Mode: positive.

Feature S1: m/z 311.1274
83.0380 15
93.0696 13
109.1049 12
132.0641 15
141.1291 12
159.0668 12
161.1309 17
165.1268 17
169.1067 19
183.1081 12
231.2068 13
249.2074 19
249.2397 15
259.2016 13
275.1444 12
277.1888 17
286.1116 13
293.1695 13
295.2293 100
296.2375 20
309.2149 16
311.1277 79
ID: Fragments with one fitting formula: 141.1291 C9H17O+, 132.0641 C5H10NO3+. Formula: undetermined. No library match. Retention 317 s.

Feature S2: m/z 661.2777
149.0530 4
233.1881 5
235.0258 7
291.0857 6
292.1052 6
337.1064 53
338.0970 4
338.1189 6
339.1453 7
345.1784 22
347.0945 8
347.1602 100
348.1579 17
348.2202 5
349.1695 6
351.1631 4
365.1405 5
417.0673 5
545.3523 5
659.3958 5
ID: Candidate ion formulas, none certain: C29H45N2O15+, score 0.09. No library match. Retention 354 s.

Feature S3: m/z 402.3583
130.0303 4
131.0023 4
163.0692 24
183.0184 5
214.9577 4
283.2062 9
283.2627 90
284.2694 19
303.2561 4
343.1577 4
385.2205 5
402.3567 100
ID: Candidate ion formulas, none certain: C23H48NO4+, score 0.23. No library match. Retention 373 s.

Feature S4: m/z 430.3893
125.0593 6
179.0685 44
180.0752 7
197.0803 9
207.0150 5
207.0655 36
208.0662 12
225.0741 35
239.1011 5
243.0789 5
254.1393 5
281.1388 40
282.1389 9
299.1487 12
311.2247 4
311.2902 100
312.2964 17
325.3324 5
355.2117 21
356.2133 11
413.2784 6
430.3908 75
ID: Ion formula C25H52NO4+; adduct and structure open. A better scan would help confirm this. Some main peaks are unassigned, so the spectrum may be mixed. Retention 414 s.

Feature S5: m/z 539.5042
121.0992 9
127.0648 9
136.1192 10
153.1309 10
194.0854 10
219.2063 9
227.1444 12
239.2431 22
247.2321 19
257.2429 29
262.2408 10
262.2595 13
263.2606 12
265.2528 100 C18H33O+
266.2213 9
266.2570 21
283.2605 55 C18H35O2+
284.2715 27
311.3038 10
337.3261 10
503.4829 11 C34H63O2+
537.4835 15
ID: Ion formula probably C34H67O4+. Class: Fatty Acyls. (p = 0.63). Retention 573 s.

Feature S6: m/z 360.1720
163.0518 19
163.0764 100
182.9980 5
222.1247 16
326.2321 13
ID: Candidate ion formulas, none certain: C20H27NO3P+, score 0.32; C21H27ClNO2+, score 0.15. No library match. Retention 576 s.

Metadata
Source: Homo sapiens
MS platform: maXis
Study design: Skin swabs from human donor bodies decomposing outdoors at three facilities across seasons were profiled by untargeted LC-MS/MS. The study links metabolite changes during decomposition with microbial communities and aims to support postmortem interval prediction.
Material: skin swab
Extract: 80% methanol
Method: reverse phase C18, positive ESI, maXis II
Clinical group: deceased
Treatment: decomposition of donor body outdoors
Dataset: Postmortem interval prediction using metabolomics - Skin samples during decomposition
